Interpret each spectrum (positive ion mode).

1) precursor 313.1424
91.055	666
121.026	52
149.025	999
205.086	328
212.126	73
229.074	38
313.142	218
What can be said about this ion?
Ion formula C19H21O4+; adduct and structure open. A better scan would help confirm this. Elutes at 7.8 min.

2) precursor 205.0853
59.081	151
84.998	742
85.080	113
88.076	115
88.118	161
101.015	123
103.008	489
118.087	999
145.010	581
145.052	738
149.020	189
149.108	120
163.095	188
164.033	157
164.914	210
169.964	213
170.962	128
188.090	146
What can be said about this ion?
Likely calcium adduct ion: CaC6H17N2O3+. A better scan would help confirm this. Estimated probability 0.70. Elutes at 18.0 min.

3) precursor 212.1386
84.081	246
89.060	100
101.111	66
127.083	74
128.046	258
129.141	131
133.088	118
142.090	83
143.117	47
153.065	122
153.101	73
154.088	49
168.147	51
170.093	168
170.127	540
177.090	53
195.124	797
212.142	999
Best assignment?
Losses from the precursor: C2H2O to 170.127, C3H9N to 153.065. By mass alone: 89.060 C4H9O2+, 84.081 C5H10N+. Possible markers: 84.081 (lysine or pipecolate immonium). Elutes at 18.0 min.

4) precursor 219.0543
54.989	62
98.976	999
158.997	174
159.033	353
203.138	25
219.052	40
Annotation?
Reads as metal adduct ion. Estimated probability 0.60. Elutes at 18.0 min.

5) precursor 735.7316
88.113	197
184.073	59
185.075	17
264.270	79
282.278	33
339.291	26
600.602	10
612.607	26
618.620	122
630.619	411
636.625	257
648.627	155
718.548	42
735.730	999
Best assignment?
Tentative formulas, best first: C47H95N2O3+ 0.19. By mass alone: 88.113 C5H14N+. Elutes at 8.4 min.

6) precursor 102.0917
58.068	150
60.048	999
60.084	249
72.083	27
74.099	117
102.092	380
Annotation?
Ion formula probably C5H12NO+. Elutes at 18.0 min.

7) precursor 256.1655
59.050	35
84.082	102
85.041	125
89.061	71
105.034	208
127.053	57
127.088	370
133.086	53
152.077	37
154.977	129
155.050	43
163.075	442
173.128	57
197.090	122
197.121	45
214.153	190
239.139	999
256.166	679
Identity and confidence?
Ion formula probably C12H22N3O3+. Estimated probability 0.87. Elutes at 18.3 min.
Peaks:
256.166 C12H22N3O3+ (precursor)
239.139 C12H19N2O3+
173.128 C8H17N2O2+
163.075 C10H11O2+
127.088 C6H11N2O+
127.053 C10H7+
105.034 C7H5O+
85.041 C3H5N2O+

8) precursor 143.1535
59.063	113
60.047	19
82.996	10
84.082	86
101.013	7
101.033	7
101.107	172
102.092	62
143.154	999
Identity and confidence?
C8H19N2+; most likely C8H18N2 as [M+H]+. No structure assigned. Estimated probability 0.87. Elutes at 18.0 min.
Structure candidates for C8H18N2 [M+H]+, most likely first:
N,N'-di(propan-2-yl)ethene-1,2-diamine, CC(C)NC=CNC(C)C: 0.06
N,N'-di(propan-2-yl)ethanimidamide, CC(=NC(C)C)NC(C)C: 0.06
none of these: 0.88
Peaks:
143.154 C8H19N2+ (precursor)
101.107 C5H13N2+
84.082 C5H10N+

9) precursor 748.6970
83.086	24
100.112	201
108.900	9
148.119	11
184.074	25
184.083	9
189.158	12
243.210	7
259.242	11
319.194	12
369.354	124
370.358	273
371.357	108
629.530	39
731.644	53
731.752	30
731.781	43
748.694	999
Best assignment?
Ion formula probably C51H90NO2+. Estimated probability 0.64. Elutes at 11.0 min.
Peaks:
748.694 C51H90NO2+ (precursor)
371.357 C26H45N+•
370.358 C27H46+•
83.086 C6H11+

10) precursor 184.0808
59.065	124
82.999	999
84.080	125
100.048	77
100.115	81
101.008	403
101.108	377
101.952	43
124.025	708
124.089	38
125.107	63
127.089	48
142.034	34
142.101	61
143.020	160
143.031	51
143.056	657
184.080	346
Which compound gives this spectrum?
Unknown. Elutes at 18.1 min.

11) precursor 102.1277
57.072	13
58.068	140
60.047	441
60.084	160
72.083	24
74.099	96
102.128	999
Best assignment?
Ion formula probably C6H16N+. Elutes at 7.8 min.

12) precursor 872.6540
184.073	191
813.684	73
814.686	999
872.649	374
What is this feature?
Ion formula probably C50H92NNaO7P+. Much of the strong signal is not assigned to this ion. Elutes at 7.7 min.

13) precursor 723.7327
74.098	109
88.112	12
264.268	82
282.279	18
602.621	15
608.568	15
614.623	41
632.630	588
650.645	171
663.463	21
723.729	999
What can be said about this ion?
Tentative formulas, best first: C46H95N2O3+ 0.14. Elutes at 8.9 min.

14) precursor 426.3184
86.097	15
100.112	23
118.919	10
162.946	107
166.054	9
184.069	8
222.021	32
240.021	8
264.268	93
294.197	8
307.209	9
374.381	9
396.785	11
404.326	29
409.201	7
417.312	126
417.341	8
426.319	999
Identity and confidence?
By mass alone: 100.112 C6H14N+, 86.097 C5H12N+. Elutes at 7.7 min.

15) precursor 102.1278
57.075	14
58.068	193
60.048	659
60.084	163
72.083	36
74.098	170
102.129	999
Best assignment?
Ion formula probably C6H16N+. Much of the strong signal is not assigned to this ion. Elutes at 8.0 min.

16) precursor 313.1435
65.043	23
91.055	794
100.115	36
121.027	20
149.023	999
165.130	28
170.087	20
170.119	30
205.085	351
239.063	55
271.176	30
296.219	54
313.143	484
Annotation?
Likely Benzyl butyl phthalate, CCCCOC(=O)c1ccccc1C(=O)OCc1ccccc1 or a close isomer (C19H20O4, [M+H]+). Class: Benzene and substituted derivatives. Estimated probability 0.80. Elutes at 18.0 min.
Structure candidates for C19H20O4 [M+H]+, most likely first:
Benzyl butyl phthalate, CCCCOC(=O)c1ccccc1C(=O)OCc1ccccc1: 0.44
none of these: 0.56
Peaks:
313.143 C19H21O4+ (precursor)
205.085 C12H13O3+
149.023 C8H5O3+
91.055 C7H7+

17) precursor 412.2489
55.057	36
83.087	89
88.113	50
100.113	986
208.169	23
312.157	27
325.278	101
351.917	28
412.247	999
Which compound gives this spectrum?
Ion formula probably C25H34NO4+. A better scan would help confirm this. Estimated probability 0.77. Elutes at 18.3 min.
Peaks:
412.247 C25H34NO4+ (precursor)
100.113 C6H14N+

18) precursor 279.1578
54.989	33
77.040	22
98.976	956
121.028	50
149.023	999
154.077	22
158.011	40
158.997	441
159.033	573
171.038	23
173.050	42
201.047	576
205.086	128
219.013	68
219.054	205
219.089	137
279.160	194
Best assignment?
Likely calcium adduct ion: CaC10H27N2O4+. Estimated probability 0.73. Elutes at 7.6 min.

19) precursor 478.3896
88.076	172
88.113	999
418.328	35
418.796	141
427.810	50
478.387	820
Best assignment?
Ion formula probably C29H52NO4+. Estimated probability 0.71. Elutes at 8.0 min.
Peaks:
478.387 C29H52NO4+ (precursor)
88.113 C5H14N+
88.076 C4H10NO+

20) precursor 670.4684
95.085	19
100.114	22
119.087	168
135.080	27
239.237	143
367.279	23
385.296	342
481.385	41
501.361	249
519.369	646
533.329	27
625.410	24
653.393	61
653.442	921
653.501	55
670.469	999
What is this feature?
Ion formula probably C40H64NO7+. Estimated probability 0.62. Elutes at 5.1 min.
Peaks:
670.469 C40H64NO7+ (precursor)
653.442 C40H61O7+
519.369 C31H51O6+
501.361 C31H49O5+
481.385 C29H53O5+
385.296 C22H41O5+
239.237 C16H31O+

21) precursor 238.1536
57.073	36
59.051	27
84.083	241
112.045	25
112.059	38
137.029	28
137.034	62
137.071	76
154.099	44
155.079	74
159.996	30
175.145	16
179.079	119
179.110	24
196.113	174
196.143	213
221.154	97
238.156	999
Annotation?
Ion formula probably C12H20N3O2+. A better scan would help confirm this. Elutes at 7.7 min.

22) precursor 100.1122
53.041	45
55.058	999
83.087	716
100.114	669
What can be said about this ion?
Ion formula C6H14N+; adduct and structure open. Elutes at 8.2 min.

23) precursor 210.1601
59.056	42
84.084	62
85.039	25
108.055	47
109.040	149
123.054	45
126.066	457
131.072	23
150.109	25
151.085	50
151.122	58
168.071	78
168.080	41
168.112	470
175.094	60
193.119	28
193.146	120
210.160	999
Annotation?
C11H20N3O+; most likely C11H19N3O as [M+H]+. No structure assigned. A better scan would help confirm this. Estimated probability 0.74. Elutes at 18.3 min.
Peaks:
210.160 C11H20N3O+ (precursor)
168.112 C8H14N3O+
151.122 C9H15N2+
126.066 C5H8N3O+
109.040 C5H5N2O+
108.055 C5H6N3+
85.039 C3H5N2O+

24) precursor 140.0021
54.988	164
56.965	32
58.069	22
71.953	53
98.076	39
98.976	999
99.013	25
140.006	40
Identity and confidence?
Reads as inorganic or metal-containing ion. Estimated probability 0.80. Elutes at 18.0 min.

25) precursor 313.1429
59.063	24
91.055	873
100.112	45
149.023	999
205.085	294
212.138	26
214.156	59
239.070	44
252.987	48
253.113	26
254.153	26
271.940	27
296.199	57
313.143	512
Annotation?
Likely Benzyl butyl phthalate, CCCCOC(=O)c1ccccc1C(=O)OCc1ccccc1 or a close isomer (C19H20O4, [M+H]+). Estimated probability 0.80. Elutes at 18.2 min.
Structure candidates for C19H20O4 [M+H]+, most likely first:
Benzyl butyl phthalate, CCCCOC(=O)c1ccccc1C(=O)OCc1ccccc1: 0.44
none of these: 0.56
Peaks:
313.143 C19H21O4+ (precursor)
239.070 C15H11O3+
205.085 C12H13O3+
149.023 C8H5O3+
91.055 C7H7+

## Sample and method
Species: Homo sapiens
Study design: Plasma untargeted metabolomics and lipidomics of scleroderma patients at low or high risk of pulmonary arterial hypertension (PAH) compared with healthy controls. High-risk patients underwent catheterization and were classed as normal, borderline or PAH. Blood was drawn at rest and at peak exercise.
Clinical group: scleroderma with PAH
Material: plasma
Treatment: peak exercise
Method: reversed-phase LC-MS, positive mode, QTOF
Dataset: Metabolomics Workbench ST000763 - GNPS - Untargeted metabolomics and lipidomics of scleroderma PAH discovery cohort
